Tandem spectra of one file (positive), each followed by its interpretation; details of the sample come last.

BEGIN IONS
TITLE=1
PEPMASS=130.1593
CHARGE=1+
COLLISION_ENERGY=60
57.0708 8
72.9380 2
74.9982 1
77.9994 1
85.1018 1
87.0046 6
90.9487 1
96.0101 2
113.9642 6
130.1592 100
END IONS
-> Tentative composition C8H20N+. RT = 8.2 min

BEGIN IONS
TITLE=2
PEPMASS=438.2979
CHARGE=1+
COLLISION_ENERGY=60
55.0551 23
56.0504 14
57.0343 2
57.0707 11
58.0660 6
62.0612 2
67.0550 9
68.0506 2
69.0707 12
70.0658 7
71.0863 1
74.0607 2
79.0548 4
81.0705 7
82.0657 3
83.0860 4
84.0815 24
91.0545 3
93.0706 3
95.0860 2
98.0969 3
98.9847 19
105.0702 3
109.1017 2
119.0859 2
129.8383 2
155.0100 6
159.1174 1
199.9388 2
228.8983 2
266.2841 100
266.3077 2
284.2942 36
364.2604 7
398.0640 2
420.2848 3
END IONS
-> Composition C21H45NO6P+; not identified further. RT = 8.2 min

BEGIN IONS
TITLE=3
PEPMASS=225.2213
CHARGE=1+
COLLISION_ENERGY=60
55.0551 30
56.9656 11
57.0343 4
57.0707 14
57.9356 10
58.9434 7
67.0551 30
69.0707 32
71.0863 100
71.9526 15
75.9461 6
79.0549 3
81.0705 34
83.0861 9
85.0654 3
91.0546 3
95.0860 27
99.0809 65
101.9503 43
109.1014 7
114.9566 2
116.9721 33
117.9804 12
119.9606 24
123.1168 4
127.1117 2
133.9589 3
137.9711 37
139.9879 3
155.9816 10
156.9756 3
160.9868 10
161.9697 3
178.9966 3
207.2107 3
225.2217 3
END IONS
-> Likely formula C15H28O ([M+H]+, ion C15H29O+). Estimated probability 0.87. RT = 8.2 min.
Assigned peaks: m/z 55.0551 C4H7+ | m/z 57.0707 C4H9+ | m/z 67.0551 C5H7+ | m/z 69.0707 C5H9+ | m/z 71.0863 C5H11+ | m/z 81.0705 C6H9+ | m/z 83.0861 C6H11+ | m/z 95.0860 C7H11+ | m/z 99.0809 C6H11O+ | m/z 109.1014 C8H13+ | m/z 225.2217 C15H29O+ (precursor)
Candidates for C15H28O [M+H]+, with the chance of each: C=CCCCCCCCC(=O)CCCCC (in silico), p=0.15 | not listed, p=0.85

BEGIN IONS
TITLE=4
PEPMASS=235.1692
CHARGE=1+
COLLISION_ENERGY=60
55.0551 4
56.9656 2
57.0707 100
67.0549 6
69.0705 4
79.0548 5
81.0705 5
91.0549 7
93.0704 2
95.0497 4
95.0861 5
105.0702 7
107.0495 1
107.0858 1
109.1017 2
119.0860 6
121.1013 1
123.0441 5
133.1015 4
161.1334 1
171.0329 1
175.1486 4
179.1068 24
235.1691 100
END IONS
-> [M+H]+ of C15H22O2; best candidate, uncertain: 3,5-Ditert-butyl-4-hydroxybenzaldehyde, CC(C)(C)c1cc(C=O)cc(C(C)(C)C)c1O. Estimated probability 0.53. RT = 8.3 min.
Assigned peaks: m/z 57.0707 C4H9+ | m/z 67.0549 C5H7+ | m/z 79.0548 C6H7+ | m/z 81.0705 C6H9+ | m/z 91.0549 C7H7+ | m/z 95.0861 C7H11+ | m/z 105.0702 C8H9+ | m/z 119.0860 C9H11+ | m/z 123.0441 C7H7O2+ | m/z 133.1015 C10H13+ | m/z 179.1068 C11H15O2+ | m/z 235.1691 C15H23O2+ (precursor)
Candidates for C15H22O2 [M+H]+, with the chance of each: 3,5-Ditert-butyl-4-hydroxybenzaldehyde, CC(C)(C)c1cc(C=O)cc(C(C)(C)C)c1O, p=0.53 | 3,5-Di-tert-butylsalicylaldehyde, CC(C)(C)c1cc(C=O)c(O)c(C(C)(C)C)c1, p=0.12 | not listed, p=0.35

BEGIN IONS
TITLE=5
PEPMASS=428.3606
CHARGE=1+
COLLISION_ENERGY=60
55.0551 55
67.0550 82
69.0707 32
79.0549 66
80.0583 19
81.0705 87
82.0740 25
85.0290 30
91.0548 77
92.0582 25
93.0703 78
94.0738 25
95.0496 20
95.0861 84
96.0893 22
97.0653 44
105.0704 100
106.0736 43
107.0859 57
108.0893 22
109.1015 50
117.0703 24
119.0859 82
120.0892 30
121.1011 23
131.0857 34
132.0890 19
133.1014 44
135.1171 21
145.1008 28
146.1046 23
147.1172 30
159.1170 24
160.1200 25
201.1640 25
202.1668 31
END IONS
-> Composition C29H47O2+; not identified further. What was isolated is the M+1 isotope of that ion. Estimated probability 0.97. RT = 8.3 min

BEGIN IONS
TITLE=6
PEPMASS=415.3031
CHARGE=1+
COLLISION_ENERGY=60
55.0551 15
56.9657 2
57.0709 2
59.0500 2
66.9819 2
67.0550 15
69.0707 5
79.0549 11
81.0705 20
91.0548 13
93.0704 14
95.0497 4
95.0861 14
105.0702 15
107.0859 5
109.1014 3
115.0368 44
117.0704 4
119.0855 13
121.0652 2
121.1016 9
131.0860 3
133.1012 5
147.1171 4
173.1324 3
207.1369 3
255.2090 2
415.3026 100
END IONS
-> By mass alone: 147.1171 C11H15+, 131.0860 C10H11+, 121.1016 C9H13+, 121.0652 C8H9O+, 117.0704 C9H9+, 109.1014 C8H13+, 107.0859 C8H11+, 105.0702 C8H9+, 95.0861 C7H11+, 95.0497 C6H7O+, 93.0704 C7H9+, 91.0548 C7H7+, 81.0705 C6H9+, 79.0549 C6H7+, 69.0707 C5H9+. Possible markers: 91.0548 (benzyl or tropylium). Formula: undetermined. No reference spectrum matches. RT = 8.3 min

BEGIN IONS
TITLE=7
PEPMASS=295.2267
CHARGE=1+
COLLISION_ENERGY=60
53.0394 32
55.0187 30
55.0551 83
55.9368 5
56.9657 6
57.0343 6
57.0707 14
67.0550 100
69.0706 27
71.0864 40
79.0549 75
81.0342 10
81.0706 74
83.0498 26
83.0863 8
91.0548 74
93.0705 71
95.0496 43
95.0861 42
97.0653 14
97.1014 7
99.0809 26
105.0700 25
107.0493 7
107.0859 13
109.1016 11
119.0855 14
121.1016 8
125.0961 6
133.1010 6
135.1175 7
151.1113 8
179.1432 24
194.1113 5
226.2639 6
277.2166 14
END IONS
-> Likely formula C18H30O3 ([M+H]+, ion C18H31O3+). Estimated probability 0.74. RT = 8.4 min.
Assigned peaks: m/z 53.0394 C4H5+ | m/z 55.0187 C3H3O+ | m/z 55.0551 C4H7+ | m/z 57.0343 C3H5O+ | m/z 57.0707 C4H9+ | m/z 67.0550 C5H7+ | m/z 69.0706 C5H9+ | m/z 71.0864 C5H11+ | m/z 79.0549 C6H7+ | m/z 81.0342 C5H5O+ | m/z 81.0706 C6H9+ | m/z 83.0498 C5H7O+ | m/z 83.0863 C6H11+ | m/z 91.0548 C7H7+ | m/z 93.0705 C7H9+ | m/z 95.0496 C6H7O+ | m/z 95.0861 C7H11+ | m/z 97.0653 C6H9O+ | m/z 97.1014 C7H13+ | m/z 99.0809 C6H11O+ | m/z 105.0700 C8H9+ | m/z 107.0493 C7H7O+ | m/z 107.0859 C8H11+ | m/z 109.1016 C8H13+ | m/z 119.0855 C9H11+ | m/z 121.1016 C9H13+ | m/z 125.0961 C8H13O+ | m/z 133.1010 C10H13+ | m/z 135.1175 C10H15+ | m/z 179.1432 C12H19O+ | m/z 277.2166 C18H29O2+

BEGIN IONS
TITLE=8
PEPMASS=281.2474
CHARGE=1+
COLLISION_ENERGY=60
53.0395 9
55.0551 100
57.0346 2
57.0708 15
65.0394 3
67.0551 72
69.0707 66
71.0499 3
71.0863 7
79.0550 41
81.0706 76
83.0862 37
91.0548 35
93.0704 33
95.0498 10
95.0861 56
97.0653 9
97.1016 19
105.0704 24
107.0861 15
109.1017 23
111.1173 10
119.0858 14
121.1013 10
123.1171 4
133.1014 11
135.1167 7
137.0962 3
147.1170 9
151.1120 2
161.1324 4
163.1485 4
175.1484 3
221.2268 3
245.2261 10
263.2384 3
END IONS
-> Composition C18H33O2+; not identified further. Estimated probability 1.00. RT = 8.4 min.
Assigned peaks: m/z 53.0395 C4H5+ | m/z 55.0551 C4H7+ | m/z 57.0708 C4H9+ | m/z 67.0551 C5H7+ | m/z 69.0707 C5H9+ | m/z 71.0863 C5H11+ | m/z 79.0550 C6H7+ | m/z 81.0706 C6H9+ | m/z 83.0862 C6H11+ | m/z 91.0548 C7H7+ | m/z 93.0704 C7H9+ | m/z 95.0498 C6H7O+ | m/z 95.0861 C7H11+ | m/z 97.0653 C6H9O+ | m/z 97.1016 C7H13+ | m/z 105.0704 C8H9+ | m/z 107.0861 C8H11+ | m/z 109.1017 C8H13+ | m/z 111.1173 C8H15+ | m/z 119.0858 C9H11+ | m/z 121.1013 C9H13+ | m/z 123.1171 C9H15+ | m/z 133.1014 C10H13+ | m/z 135.1167 C10H15+ | m/z 147.1170 C11H15+ | m/z 163.1485 C12H19+

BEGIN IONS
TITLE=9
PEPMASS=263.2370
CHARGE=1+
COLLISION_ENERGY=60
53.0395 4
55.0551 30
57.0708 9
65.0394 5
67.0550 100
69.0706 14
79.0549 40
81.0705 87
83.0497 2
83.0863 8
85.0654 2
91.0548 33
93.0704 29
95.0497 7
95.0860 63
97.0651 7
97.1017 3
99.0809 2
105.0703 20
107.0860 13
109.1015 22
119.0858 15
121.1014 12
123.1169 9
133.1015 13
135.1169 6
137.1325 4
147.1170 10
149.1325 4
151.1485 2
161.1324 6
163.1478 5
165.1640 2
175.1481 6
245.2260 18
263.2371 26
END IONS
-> Composition C18H31O+; not identified further. Class: Fatty Acyls. Estimated probability 1.00. RT = 8.5 min.
Assigned peaks: m/z 53.0395 C4H5+ | m/z 55.0551 C4H7+ | m/z 57.0708 C4H9+ | m/z 65.0394 C5H5+ | m/z 67.0550 C5H7+ | m/z 69.0706 C5H9+ | m/z 79.0549 C6H7+ | m/z 81.0705 C6H9+ | m/z 83.0863 C6H11+ | m/z 91.0548 C7H7+ | m/z 93.0704 C7H9+ | m/z 95.0497 C6H7O+ | m/z 95.0860 C7H11+ | m/z 97.0651 C6H9O+ | m/z 105.0703 C8H9+ | m/z 107.0860 C8H11+ | m/z 109.1015 C8H13+ | m/z 119.0858 C9H11+ | m/z 121.1014 C9H13+ | m/z 123.1169 C9H15+ | m/z 133.1015 C10H13+ | m/z 135.1169 C10H15+ | m/z 147.1170 C11H15+ | m/z 149.1325 C11H17+ | m/z 161.1324 C12H17+ | m/z 175.1481 C13H19+ | m/z 263.2371 C18H31O+ (precursor)

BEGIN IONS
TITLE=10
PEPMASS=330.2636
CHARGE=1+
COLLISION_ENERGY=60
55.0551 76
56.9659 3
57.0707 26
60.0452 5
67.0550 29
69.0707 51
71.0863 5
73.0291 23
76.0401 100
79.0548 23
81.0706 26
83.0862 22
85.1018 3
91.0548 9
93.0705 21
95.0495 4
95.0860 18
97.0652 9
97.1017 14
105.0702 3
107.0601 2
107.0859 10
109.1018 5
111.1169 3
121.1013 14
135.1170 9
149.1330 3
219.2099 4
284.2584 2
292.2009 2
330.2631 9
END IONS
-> Likely formula C18H35NO4 ([M+H]+, ion C18H36NO4+). Estimated probability 0.82. RT = 8.5 min.
Assigned peaks: m/z 55.0551 C4H7+ | m/z 57.0707 C4H9+ | m/z 60.0452 C2H6NO+ | m/z 67.0550 C5H7+ | m/z 69.0707 C5H9+ | m/z 71.0863 C5H11+ | m/z 73.0291 C3H5O2+ | m/z 76.0401 C2H6NO2+ | m/z 79.0548 C6H7+ | m/z 81.0706 C6H9+ | m/z 83.0862 C6H11+ | m/z 91.0548 C7H7+ | m/z 93.0705 C7H9+ | m/z 95.0860 C7H11+ | m/z 97.0652 C6H9O+ | m/z 97.1017 C7H13+ | m/z 107.0859 C8H11+ | m/z 109.1018 C8H13+ | m/z 121.1013 C9H13+ | m/z 135.1170 C10H15+ | m/z 330.2631 C18H36NO4+ (precursor)
Candidates for C18H35NO4 [M+H]+, with the chance of each: 3-hydroxyhexadecanoyl glycine, CCCCCCCCCCCCCC(O)CC(=O)NCC(=O)O, p=0.12 | O=C(O)CNC(=O)CCCCCCCCCCCCCCCO (in silico), p=0.07 | not listed, p=0.81

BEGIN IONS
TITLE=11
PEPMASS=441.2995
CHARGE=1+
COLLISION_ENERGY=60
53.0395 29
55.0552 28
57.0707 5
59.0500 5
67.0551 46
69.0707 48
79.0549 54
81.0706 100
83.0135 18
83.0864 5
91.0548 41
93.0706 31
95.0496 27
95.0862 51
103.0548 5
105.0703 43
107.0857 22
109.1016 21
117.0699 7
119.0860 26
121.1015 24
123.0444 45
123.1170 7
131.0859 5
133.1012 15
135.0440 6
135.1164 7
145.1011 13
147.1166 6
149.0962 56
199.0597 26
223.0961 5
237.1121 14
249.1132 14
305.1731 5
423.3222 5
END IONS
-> Tentative composition C28H41O4+. The call may need more than this one scan. Estimated probability 0.69. RT = 8.5 min.
Assigned peaks: m/z 53.0395 C4H5+ | m/z 55.0552 C4H7+ | m/z 57.0707 C4H9+ | m/z 59.0500 C3H7O+ | m/z 67.0551 C5H7+ | m/z 69.0707 C5H9+ | m/z 79.0549 C6H7+ | m/z 81.0706 C6H9+ | m/z 83.0135 C4H3O2+ | m/z 83.0864 C6H11+ | m/z 91.0548 C7H7+ | m/z 93.0706 C7H9+ | m/z 95.0496 C6H7O+ | m/z 95.0862 C7H11+ | m/z 103.0548 C8H7+ | m/z 105.0703 C8H9+ | m/z 107.0857 C8H11+ | m/z 109.1016 C8H13+ | m/z 117.0699 C9H9+ | m/z 119.0860 C9H11+ | m/z 121.1015 C9H13+ | m/z 123.0444 C7H7O2+ | m/z 123.1170 C9H15+ | m/z 131.0859 C10H11+ | m/z 133.1012 C10H13+ | m/z 135.0440 C8H7O2+ | m/z 145.1011 C11H13+ | m/z 147.1166 C11H15+ | m/z 149.0962 C10H13O+ | m/z 249.1132 C14H17O4+

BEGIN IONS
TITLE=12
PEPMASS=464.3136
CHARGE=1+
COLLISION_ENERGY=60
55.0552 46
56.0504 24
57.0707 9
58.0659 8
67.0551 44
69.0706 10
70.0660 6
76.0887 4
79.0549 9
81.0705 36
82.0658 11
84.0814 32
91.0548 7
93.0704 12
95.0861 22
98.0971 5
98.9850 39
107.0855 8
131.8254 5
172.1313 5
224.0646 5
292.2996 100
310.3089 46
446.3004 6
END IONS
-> Tentative composition C23H47NO6P+. Estimated probability 0.89. RT = 8.5 min.
Assigned peaks: m/z 55.0552 C4H7+ | m/z 56.0504 C3H6N+ | m/z 57.0707 C4H9+ | m/z 58.0659 C3H8N+ | m/z 67.0551 C5H7+ | m/z 69.0706 C5H9+ | m/z 70.0660 C4H8N+ | m/z 79.0549 C6H7+ | m/z 81.0705 C6H9+ | m/z 82.0658 C5H8N+ | m/z 84.0814 C5H10N+ | m/z 91.0548 C7H7+ | m/z 93.0704 C7H9+ | m/z 95.0861 C7H11+ | m/z 98.0971 C6H12N+ | m/z 98.9850 H4O4P+ | m/z 107.0855 C8H11+

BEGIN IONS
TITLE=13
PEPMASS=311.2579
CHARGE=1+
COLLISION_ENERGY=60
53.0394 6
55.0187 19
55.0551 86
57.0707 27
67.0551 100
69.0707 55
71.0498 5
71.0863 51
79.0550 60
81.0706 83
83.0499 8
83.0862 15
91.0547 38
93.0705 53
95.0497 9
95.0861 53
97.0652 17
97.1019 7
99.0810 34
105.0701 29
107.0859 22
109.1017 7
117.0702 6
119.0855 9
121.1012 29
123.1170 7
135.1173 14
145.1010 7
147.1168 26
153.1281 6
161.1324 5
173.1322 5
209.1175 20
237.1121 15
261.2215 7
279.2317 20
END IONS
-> A weak lead: FA 18:2;O methyl ester, C19H34O3, [M+H]+. Estimated probability 0.53. RT = 8.6 min.
Assigned peaks: m/z 53.0394 C4H5+ | m/z 55.0187 C3H3O+ | m/z 55.0551 C4H7+ | m/z 57.0707 C4H9+ | m/z 67.0551 C5H7+ | m/z 69.0707 C5H9+ | m/z 71.0498 C4H7O+ | m/z 71.0863 C5H11+ | m/z 79.0550 C6H7+ | m/z 81.0706 C6H9+ | m/z 83.0499 C5H7O+ | m/z 83.0862 C6H11+ | m/z 91.0547 C7H7+ | m/z 93.0705 C7H9+ | m/z 95.0497 C6H7O+ | m/z 95.0861 C7H11+ | m/z 97.0652 C6H9O+ | m/z 97.1019 C7H13+ | m/z 99.0810 C6H11O+ | m/z 105.0701 C8H9+ | m/z 107.0859 C8H11+ | m/z 109.1017 C8H13+ | m/z 117.0702 C9H9+ | m/z 119.0855 C9H11+ | m/z 121.1012 C9H13+ | m/z 123.1170 C9H15+ | m/z 135.1173 C10H15+ | m/z 145.1010 C11H13+ | m/z 147.1168 C11H15+ | m/z 153.1281 C10H17O+ | m/z 161.1324 C12H17+

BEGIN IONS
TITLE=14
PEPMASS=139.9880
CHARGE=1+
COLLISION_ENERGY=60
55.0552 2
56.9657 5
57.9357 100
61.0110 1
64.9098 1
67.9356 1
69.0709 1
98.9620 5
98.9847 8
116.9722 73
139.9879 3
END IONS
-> Reads as inorganic or metal-containing ion. Estimated probability 0.80. RT = 8.7 min

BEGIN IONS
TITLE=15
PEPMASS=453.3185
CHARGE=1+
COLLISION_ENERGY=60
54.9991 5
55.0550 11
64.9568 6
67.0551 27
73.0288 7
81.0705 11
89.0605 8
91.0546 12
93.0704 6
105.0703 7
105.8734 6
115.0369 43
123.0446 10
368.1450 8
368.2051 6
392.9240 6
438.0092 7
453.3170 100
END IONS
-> By mass alone: 123.0446 C7H7O2+, 105.0703 C8H9+, 93.0704 C7H9+, 91.0546 C7H7+, 89.0605 C4H9O2+, 81.0705 C6H9+, 73.0288 C3H5O2+. Possible markers: 91.0546 (benzyl or tropylium), 89.0605 (polyethylene glycol unit). Formula: undetermined. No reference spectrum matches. RT = 8.7 min

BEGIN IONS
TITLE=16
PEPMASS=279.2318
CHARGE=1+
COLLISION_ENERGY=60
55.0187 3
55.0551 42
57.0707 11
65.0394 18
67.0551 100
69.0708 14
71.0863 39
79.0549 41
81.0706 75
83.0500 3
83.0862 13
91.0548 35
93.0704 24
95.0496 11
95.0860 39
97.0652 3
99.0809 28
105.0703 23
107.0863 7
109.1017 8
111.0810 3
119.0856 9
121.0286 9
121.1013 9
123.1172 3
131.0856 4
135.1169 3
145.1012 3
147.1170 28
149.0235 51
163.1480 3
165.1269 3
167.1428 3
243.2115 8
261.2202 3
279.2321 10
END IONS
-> A weak lead: FA 18:2;O, C18H32O3, [M+H-H2O]+. Estimated probability 0.53. RT = 8.8 min.
Assigned peaks: m/z 55.0551 C4H7+ | m/z 57.0707 C4H9+ | m/z 65.0394 C5H5+ | m/z 67.0551 C5H7+ | m/z 69.0708 C5H9+ | m/z 71.0863 C5H11+ | m/z 79.0549 C6H7+ | m/z 81.0706 C6H9+ | m/z 83.0862 C6H11+ | m/z 91.0548 C7H7+ | m/z 93.0704 C7H9+ | m/z 95.0496 C6H7O+ | m/z 95.0860 C7H11+ | m/z 99.0809 C6H11O+ | m/z 105.0703 C8H9+ | m/z 107.0863 C8H11+ | m/z 109.1017 C8H13+ | m/z 119.0856 C9H11+ | m/z 121.1013 C9H13+ | m/z 131.0856 C10H11+ | m/z 147.1170 C11H15+ | m/z 243.2115 C18H27+ | m/z 279.2321 C18H31O2+ (precursor)

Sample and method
Sample origin: Rattus norvegicus
Acquired on: Thermo Q Exactive Orbitrap
Preparation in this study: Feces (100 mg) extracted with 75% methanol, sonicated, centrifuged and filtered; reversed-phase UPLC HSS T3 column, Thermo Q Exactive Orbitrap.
Time: 2 weeks
Material: feces
Health: CCl4-induced liver fibrosis
Dose: 0.07875 g/kg body weight
Treatment: Rhododendron molle extract
Project: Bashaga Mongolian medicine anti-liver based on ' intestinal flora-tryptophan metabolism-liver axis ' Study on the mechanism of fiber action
